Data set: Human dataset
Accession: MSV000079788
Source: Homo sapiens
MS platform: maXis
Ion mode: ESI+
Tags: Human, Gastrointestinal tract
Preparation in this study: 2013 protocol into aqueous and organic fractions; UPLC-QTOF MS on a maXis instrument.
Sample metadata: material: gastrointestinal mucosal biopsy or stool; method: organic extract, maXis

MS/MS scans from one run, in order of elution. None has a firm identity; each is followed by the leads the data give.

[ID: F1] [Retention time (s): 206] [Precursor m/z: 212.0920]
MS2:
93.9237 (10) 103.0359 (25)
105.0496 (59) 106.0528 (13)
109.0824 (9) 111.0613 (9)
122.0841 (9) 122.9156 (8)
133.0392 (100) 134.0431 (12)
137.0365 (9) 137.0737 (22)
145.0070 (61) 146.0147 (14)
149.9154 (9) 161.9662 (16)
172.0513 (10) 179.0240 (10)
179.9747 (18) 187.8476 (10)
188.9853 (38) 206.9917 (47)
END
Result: No annotation.

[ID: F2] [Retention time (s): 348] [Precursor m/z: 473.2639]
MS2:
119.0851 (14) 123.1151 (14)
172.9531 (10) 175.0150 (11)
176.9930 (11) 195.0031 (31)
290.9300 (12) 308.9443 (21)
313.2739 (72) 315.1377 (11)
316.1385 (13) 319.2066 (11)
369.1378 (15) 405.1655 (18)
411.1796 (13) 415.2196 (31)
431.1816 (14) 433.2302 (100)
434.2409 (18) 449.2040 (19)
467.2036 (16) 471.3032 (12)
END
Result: Small ions: 119.0851 C9H11+.

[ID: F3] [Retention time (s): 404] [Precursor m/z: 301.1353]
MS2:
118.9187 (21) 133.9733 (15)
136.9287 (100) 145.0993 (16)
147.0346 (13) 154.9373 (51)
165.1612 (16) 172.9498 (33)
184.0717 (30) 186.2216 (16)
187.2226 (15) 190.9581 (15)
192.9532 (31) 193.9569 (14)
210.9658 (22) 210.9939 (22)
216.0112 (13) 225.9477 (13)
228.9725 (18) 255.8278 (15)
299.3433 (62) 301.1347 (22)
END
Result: No confident match or formula.

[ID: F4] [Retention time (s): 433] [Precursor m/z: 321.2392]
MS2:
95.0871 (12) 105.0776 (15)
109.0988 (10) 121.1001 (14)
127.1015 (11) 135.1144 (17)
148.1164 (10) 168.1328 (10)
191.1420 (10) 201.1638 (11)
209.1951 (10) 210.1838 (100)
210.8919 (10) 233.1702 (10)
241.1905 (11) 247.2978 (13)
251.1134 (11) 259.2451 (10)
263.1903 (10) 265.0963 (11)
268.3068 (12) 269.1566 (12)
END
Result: Unknown.
